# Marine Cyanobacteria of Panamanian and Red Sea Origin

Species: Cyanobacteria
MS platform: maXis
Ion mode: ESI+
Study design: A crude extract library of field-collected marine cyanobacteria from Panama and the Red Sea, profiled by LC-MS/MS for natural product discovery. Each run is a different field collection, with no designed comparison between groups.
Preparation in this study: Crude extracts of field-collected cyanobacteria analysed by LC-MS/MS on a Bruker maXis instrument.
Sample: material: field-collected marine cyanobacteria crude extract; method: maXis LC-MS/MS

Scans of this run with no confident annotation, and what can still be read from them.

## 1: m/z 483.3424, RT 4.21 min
157.099	20	C7H13N2O2+
158.080	17	C7H12NO3+
185.134	37	C14H17+
199.145	28	C10H19N2O2+
200.149	17
203.150	15
206.052	17
209.134	59	C16H17+
227.143	43	C16H19O+
227.182	21	C17H23+
230.162	16
234.035	17
242.195	17
243.171	21	C12H23N2O3+
264.180	20	C12H26NO5+
287.157	18	C13H23N2O5+
295.207	18
311.265	18
313.134	16
314.099	17
319.239	19
334.188	18
337.255	75
338.253	17	C16H36NO6+
361.671	16
412.285	100	C26H38NO3+ (loss of H9NO3)
413.283	24	C25H37N2O3+ (loss of CH10O3)
427.308	20	C24H43O6+ (loss of C2H4N2)
430.294	76	C26H40NO4+ (loss of 2 H2O + NH3)
431.299	55
448.304	31	C26H42NO5+ (loss of H2O + NH3)
449.318	21
466.316	97	C26H44NO6+ (loss of NH3)
467.317	50
468.236	19
481.252	21
Result: [M+NH4]+ of C26H43NO6; probably glycocholic acid, CC(CCC(=O)NCC(=O)O)C1CCC2C3C(O)CC4CC(O)CCC4(C)C3CC(O)C12C or a near isomer. Class: Steroids and steroid derivatives.
Structure candidates for C26H43NO6 [M+NH4]+, most likely first: glycocholic acid, CC(CCC(=O)NCC(=O)O)C1CCC2C3C(O)CC4CC(O)CCC4(C)C3CC(O)C12C: 43%; CC(CCC(=O)NCC(=O)O)C1CCC2C3(O)CCC4CC(O)CCC4(C)C3CC(O)C12C: 7%; CC(CCC(=O)NCC(=O)O)C1CCC2C3CC(O)C4CC(O)CCC4(C)C3CC(O)C12C: 4%; none of these: 46%

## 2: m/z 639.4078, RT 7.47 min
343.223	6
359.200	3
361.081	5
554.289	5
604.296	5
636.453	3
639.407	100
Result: Tentative composition C33H60NaO10+. This ion alone may not settle the call.

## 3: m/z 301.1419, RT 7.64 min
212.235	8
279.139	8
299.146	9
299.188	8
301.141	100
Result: Tentative composition C16H22NaO4+. This ion alone may not settle the call.

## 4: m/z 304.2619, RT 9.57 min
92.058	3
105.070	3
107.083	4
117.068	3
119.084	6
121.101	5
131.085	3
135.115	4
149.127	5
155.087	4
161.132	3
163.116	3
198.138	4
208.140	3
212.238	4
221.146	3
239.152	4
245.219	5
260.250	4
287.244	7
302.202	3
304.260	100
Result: Tentative composition C18H35NNaO+. This ion alone may not settle the call.

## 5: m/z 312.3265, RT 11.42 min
102.091	10	C5H12NO+
116.105	6
256.277	7
310.301	4
312.326	100	C20H42NO+ (precursor)
Result: Tentative composition C20H42NO+.
Structure candidates for C20H41NO [M+H]+, most likely first: Icosanamide, CCCCCCCCCCCCCCCCCCCC(N)=O: 12%; N-pentadecylpentanamide, CCCCCCCCCCCCCCCNC(=O)CCCC: 7%; N,N-dimethyloctadecanamide, CCCCCCCCCCCCCCCCCC(=O)N(C)C: 4%; N-butylhexadecanamide, CCCCCCCCCCCCCCCC(=O)NCCCC: 3%; none of these: 74%

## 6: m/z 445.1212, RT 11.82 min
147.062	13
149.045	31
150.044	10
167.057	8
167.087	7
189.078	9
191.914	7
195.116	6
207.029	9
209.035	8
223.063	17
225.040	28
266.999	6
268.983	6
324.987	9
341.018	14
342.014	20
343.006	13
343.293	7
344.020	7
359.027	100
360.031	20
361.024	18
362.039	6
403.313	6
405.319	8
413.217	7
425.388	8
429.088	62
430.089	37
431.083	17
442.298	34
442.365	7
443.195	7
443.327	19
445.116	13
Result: Reads as siloxane background ion.

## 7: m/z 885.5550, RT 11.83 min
119.034	9
234.098	10	C9H16NO6+
405.326	8
465.318	11
500.209	6	C30H30NO6+
515.248	6
517.263	7
547.269	9	C34H35N4O3+
549.254	16	C33H33N4O4+
575.257	8	C36H35N2O5+
591.256	11
592.256	26
593.268	21	C36H37N2O6+
594.270	6
608.269	19	C36H38N3O6+
609.267	26	C35H37N4O6+
610.274	25
631.340	7	C42H47O5+
632.320	5
775.524	5
825.529	11	C53H69N4O4+ (loss of C2H4O2)
828.536	6	C53H70N3O5+ (loss of C2H3NO)
829.559	6
870.555	15
871.567	13
881.695	5
882.538	9
883.508	8
883.552	11
883.699	5
885.551	100	C55H73N4O6+ (precursor)
Result: Tentative composition C55H73N4O6+. The call may need more than this one scan.

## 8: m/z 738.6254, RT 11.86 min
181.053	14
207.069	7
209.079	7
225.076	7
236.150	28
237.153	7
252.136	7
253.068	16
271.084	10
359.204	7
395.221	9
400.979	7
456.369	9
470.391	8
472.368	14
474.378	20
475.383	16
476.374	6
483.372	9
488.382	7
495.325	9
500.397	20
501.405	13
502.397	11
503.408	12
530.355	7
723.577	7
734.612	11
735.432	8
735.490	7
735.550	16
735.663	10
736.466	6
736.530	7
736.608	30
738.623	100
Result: Tentative composition C44H84NO7+.

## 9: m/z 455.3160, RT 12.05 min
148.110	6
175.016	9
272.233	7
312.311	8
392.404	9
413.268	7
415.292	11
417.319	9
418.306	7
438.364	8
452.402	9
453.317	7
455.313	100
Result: Tentative composition C27H44NaO4+. This ion alone may not settle the call.

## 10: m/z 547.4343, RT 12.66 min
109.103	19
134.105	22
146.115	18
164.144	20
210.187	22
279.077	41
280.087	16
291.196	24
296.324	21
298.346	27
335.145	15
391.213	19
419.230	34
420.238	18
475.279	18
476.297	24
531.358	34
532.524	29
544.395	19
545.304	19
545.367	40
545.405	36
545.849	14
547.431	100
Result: Tentative composition C34H59O5+. This scan alone may not settle the call. Much of the strong signal is not assigned to this ion.

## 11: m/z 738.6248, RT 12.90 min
162.115	24
189.091	24	C12H13O2+
193.159	11	C13H21O+
205.088	15
216.138	17	C14H18NO+
219.137	11	C14H19O2+
233.079	18	C13H13O4+
236.152	43	C10H22NO5+
251.091	32	C13H15O5+
269.102	80	C13H17O6+
291.144	18	C13H23O7+
301.200	12	C16H29O5+
306.137	12
308.145	31
330.124	14
381.229	13	C21H33O6+
460.269	12
472.365	26	C26H50NO6+
474.378	46	C26H52NO6+
475.384	12
478.283	12
488.400	12	C27H54NO6+
489.402	15
500.393	38	C28H54NO6+
501.402	12
502.419	18
518.280	25
551.410	12
613.926	13
630.399	41
684.522	15
735.479	23
735.501	14
736.488	28
736.616	35
738.623	100	C44H84NO7+ (precursor)
Result: Tentative composition C44H84NO7+.
